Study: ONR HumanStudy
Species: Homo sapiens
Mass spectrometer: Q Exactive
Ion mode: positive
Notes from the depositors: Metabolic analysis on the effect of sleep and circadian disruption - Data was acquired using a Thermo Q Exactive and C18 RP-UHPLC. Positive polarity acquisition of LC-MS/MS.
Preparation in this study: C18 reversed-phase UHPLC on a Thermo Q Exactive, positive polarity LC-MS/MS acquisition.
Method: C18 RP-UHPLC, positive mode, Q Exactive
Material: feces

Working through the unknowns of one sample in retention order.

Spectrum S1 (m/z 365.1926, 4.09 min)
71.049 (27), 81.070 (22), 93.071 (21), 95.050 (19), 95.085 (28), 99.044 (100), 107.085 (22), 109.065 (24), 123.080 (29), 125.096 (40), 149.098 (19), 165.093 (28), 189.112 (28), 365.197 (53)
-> Low-mass fragments fit 93.071 C7H9+. No confident formula. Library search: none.

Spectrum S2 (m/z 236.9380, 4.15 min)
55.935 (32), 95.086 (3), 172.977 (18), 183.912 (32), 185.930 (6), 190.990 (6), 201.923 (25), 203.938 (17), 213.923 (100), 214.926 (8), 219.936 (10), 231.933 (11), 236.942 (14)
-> Likely inorganic or metal-containing ion.

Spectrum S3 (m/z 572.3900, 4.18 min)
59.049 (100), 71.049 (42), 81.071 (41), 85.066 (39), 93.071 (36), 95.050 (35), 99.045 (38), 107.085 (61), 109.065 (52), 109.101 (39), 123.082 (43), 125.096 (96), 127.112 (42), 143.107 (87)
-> Low-mass fragments fit 109.101 C8H13+, 93.071 C7H9+, 81.071 C6H9+, 59.049 C3H7O+. No confident formula. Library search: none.

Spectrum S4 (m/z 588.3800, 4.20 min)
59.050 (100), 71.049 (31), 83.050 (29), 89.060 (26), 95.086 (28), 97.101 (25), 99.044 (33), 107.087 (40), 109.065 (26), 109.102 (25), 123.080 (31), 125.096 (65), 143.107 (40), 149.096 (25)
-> Low-mass fragments fit 109.102 C8H13+, 107.087 C8H11+, 97.101 C7H13+, 89.060 C4H9O2+, 59.050 C3H7O+. Commonly read as 89.060 (polyethylene glycol unit), though other structures fit. No confident formula. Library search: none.

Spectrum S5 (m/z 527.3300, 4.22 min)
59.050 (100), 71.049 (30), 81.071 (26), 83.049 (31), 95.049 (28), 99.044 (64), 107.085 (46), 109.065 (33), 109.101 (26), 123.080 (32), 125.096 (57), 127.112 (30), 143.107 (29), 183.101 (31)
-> Low-mass fragments fit 81.071 C6H9+, 59.050 C3H7O+. No confident formula. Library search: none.

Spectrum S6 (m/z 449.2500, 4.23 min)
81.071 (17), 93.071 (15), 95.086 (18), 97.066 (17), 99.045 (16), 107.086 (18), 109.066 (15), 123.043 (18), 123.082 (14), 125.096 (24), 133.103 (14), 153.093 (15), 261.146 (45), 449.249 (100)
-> C23H38NaO7+; most likely C23H38O7 as [M+Na]+. No structure assigned. This scan alone may not settle the call.
Fragment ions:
  449.249 C23H38NaO7+ (precursor)
  109.066 C7H9O+
  107.086 C8H11+
  99.045 C5H7O2+
  97.066 C6H9O+
  95.086 C7H11+
  93.071 C7H9+
  81.071 C6H9+

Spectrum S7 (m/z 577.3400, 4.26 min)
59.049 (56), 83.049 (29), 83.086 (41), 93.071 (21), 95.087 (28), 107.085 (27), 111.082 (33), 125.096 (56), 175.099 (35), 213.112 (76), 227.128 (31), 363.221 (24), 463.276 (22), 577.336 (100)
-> Low-mass fragments fit 111.082 C7H11O+, 95.087 C7H11+, 93.071 C7H9+, 83.086 C6H11+, 59.049 C3H7O+. No confident formula. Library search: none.

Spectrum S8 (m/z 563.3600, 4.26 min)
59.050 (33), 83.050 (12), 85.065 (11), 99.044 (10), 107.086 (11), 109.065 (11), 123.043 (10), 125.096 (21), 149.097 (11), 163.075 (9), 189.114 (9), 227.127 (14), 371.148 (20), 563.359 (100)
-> Low-mass fragments fit 107.086 C8H11+, 59.050 C3H7O+. Tentative formulas, best first: C32H51O8+ (score 0.12, explains 93%). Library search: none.

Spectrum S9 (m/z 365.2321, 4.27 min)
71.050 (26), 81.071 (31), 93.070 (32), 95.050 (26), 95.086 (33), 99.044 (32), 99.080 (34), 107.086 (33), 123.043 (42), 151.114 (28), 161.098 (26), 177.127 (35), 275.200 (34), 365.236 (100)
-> Best ion formula, uncertain: C21H33O5+.
Fragment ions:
  365.236 C21H33O5+ (precursor)
  275.200 C18H27O2+ loss of C3H6O3
  177.127 C12H17O+
  123.043 C7H7O2+
  107.086 C8H11+
  99.080 C6H11O+
  99.044 C5H7O2+
  95.086 C7H11+
  95.050 C6H7O+
  93.070 C7H9+
  81.071 C6H9+
  71.050 C4H7O+

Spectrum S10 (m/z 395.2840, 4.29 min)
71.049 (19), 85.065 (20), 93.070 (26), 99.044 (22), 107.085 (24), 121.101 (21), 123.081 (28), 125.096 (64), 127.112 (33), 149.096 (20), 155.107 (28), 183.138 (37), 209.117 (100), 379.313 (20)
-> Low-mass fragments fit 121.101 C9H13+. No confident formula. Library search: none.

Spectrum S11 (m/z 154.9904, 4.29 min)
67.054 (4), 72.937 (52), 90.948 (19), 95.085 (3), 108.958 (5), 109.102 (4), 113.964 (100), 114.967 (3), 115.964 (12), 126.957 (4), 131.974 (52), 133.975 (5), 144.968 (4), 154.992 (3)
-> Likely inorganic or metal-containing ion.

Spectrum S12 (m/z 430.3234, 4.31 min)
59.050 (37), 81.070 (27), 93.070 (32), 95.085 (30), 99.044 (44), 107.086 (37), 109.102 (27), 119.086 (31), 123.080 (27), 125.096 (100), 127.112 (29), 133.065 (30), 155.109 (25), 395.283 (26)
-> Low-mass fragments fit 119.086 C9H11+, 109.102 C8H13+, 59.050 C3H7O+. No confident formula. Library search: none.

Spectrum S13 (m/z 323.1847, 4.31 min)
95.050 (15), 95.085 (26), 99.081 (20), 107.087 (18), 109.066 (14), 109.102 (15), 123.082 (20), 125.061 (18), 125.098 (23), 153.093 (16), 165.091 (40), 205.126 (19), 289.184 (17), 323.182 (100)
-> Best ion formula, uncertain: C18H27O5+. The call may need more than this one scan.
Fragment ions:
  323.182 C18H27O5+ (precursor)
  165.091 C10H13O2+
  125.061 C7H9O2+
  109.102 C8H13+
  109.066 C7H9O+
  107.087 C8H11+
  99.081 C6H11O+
  95.085 C7H11+
  95.050 C6H7O+

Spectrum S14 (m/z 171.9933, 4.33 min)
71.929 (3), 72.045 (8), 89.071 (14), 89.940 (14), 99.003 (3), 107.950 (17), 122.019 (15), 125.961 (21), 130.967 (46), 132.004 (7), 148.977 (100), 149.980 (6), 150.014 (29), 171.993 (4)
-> Likely inorganic or metal-containing ion.

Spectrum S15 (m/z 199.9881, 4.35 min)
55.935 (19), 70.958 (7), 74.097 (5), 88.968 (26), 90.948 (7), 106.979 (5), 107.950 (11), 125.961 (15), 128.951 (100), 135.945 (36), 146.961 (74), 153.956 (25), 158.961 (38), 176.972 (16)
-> Likely inorganic or metal-containing ion.

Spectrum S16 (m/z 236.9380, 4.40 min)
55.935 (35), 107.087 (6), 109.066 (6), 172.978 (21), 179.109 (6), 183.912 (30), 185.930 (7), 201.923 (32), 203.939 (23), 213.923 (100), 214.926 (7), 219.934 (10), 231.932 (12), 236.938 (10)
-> Likely inorganic or metal-containing ion.

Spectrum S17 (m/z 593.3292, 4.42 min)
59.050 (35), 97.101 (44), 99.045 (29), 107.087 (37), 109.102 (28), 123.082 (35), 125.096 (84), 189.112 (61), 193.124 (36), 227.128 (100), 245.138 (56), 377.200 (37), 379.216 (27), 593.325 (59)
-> Low-mass fragments fit 109.102 C8H13+, 107.087 C8H11+, 97.101 C7H13+, 59.050 C3H7O+. No confident formula. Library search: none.

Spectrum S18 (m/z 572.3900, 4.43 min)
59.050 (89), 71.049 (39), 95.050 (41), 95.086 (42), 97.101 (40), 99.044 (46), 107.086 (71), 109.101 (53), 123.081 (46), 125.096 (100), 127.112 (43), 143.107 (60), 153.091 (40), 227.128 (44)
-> Low-mass fragments fit 97.101 C7H13+, 59.050 C3H7O+. No confident formula. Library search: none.

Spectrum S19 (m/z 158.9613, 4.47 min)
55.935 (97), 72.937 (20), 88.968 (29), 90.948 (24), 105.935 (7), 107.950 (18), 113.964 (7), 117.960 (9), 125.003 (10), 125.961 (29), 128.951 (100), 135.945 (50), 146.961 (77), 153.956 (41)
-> Likely inorganic or metal-containing ion.

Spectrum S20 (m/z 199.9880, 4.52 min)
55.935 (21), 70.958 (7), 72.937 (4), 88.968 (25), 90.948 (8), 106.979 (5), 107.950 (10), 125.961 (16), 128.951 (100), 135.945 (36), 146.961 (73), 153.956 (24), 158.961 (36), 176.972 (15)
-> Likely inorganic or metal-containing ion.

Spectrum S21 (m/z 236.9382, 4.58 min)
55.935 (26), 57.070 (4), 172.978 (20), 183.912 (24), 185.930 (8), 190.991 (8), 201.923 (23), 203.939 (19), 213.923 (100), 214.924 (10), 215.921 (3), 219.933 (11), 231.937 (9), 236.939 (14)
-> Likely inorganic or metal-containing ion.

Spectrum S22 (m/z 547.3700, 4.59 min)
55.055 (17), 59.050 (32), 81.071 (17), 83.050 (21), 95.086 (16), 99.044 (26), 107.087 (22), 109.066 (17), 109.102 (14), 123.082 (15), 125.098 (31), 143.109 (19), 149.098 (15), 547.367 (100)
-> Low-mass fragments fit 109.102 C8H13+, 107.087 C8H11+, 95.086 C7H11+, 81.071 C6H9+, 59.050 C3H7O+, 55.055 C4H7+. No confident formula. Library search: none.

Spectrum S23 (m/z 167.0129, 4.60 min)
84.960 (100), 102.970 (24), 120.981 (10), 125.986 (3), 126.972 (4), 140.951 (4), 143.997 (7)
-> Likely inorganic or metal-containing ion.

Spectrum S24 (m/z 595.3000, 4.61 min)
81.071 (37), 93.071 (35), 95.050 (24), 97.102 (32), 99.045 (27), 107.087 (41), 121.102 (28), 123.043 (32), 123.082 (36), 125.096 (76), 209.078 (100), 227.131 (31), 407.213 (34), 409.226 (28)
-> Low-mass fragments fit 121.102 C9H13+, 107.087 C8H11+, 97.102 C7H13+, 93.071 C7H9+, 81.071 C6H9+. No confident formula. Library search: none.

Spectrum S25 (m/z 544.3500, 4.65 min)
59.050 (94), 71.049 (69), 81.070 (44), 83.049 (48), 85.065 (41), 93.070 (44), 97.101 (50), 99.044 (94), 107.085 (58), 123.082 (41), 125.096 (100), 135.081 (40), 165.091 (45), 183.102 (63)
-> Best ion formula, uncertain: C28H50NO9+.
Fragment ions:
  183.102 C10H15O3+
  165.091 C10H13O2+
  135.081 C9H11O+
  107.085 C8H11+
  99.044 C5H7O2+
  97.101 C7H13+
  93.070 C7H9+
  85.065 C5H9O+
  83.049 C5H7O+
  81.070 C6H9+
  71.049 C4H7O+
  59.050 C3H7O+

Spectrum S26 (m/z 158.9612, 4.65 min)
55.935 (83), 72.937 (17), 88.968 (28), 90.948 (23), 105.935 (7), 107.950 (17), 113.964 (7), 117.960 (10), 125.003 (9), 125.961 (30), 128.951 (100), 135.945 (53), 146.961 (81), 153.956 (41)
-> Likely inorganic or metal-containing ion.

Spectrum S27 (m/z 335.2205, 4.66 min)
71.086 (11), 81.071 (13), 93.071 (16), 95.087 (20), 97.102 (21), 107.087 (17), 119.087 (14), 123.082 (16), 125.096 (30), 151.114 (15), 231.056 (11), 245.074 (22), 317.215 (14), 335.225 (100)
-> The ion is C20H31O4+. This scan alone may not settle the call.
Fragment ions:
  335.225 C20H31O4+ (precursor)
  119.087 C9H11+
  107.087 C8H11+
  97.102 C7H13+
  95.087 C7H11+
  93.071 C7H9+
  81.071 C6H9+
  71.086 C5H11+

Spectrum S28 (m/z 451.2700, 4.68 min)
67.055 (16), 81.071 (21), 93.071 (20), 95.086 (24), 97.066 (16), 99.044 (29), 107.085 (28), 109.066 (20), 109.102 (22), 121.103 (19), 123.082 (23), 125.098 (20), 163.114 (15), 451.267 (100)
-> Low-mass fragments fit 121.103 C9H13+, 109.102 C8H13+, 109.066 C7H9O+, 95.086 C7H11+, 93.071 C7H9+, 81.071 C6H9+, 67.055 C5H7+. No confident formula. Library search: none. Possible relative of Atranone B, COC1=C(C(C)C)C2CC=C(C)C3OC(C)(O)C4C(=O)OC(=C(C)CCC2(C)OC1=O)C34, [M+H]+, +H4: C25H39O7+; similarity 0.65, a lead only.

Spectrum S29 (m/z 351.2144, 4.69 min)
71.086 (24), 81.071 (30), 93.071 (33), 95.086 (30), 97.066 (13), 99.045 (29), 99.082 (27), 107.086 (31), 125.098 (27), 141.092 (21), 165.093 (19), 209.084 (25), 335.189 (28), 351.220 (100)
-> C20H31O5+; most likely C20H30O5 as [M+H]+. No structure assigned.
Fragment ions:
  351.220 C20H31O5+ (precursor)
  141.092 C8H13O2+
  107.086 C8H11+
  99.082 C6H11O+
  99.045 C5H7O2+
  97.066 C6H9O+
  95.086 C7H11+
  93.071 C7H9+
  81.071 C6H9+
  71.086 C5H11+
